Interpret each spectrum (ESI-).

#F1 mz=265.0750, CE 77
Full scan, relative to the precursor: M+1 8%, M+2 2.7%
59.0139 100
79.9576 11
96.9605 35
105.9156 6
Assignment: Best ion formula, uncertain: C10H17O6S-. This scan alone may not settle the call. Retention 35 s.
Peaks: 59.0139 C2H3O2-; 96.9605 HO4S- loss of C10H16O2

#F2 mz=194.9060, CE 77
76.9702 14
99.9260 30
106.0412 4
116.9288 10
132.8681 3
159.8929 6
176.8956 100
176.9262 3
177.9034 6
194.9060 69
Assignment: Likely inorganic or metal-containing ion. Retention 33 s.

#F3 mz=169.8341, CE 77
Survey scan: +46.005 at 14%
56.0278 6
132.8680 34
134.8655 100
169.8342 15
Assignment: Likely inorganic or metal-containing ion. This scan alone may not settle the call. Retention 34 s.

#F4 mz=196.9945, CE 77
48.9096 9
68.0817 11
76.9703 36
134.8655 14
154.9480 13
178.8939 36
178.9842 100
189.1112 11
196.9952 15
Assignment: Likely inorganic or metal-containing ion. Retention 34 s.

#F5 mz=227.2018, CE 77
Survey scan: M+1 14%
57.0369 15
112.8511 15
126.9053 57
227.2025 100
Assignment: Ion C14H27O2-, likely [M-H]- of C14H28O2; structure open. Retention 33 s.

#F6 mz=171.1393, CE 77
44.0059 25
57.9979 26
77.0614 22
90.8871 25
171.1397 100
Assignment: The ion is C10H19O2-. The spectrum may be mixed. Retention 34 s.

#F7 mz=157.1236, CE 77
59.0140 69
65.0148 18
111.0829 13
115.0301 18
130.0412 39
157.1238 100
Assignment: Ion C9H17O2-, likely [M-H]- of C9H18O2; structure open. The spectrum may be mixed. Retention 33 s.

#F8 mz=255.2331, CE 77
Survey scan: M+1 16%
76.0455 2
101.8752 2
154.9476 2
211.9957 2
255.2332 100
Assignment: The ion is C16H31O2-. Retention 34 s.

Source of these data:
Source: Escherichia coli
MS platform: Thermo Orbitrap Exploris 240
Preparation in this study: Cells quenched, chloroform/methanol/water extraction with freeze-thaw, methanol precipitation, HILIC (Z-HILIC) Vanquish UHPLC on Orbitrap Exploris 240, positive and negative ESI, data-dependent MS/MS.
Material: bacterial cell pellet
Strain: clinical isolate
Time: 2 h
Treatment: untreated growth control
Sample: timepoint: 2h
Project: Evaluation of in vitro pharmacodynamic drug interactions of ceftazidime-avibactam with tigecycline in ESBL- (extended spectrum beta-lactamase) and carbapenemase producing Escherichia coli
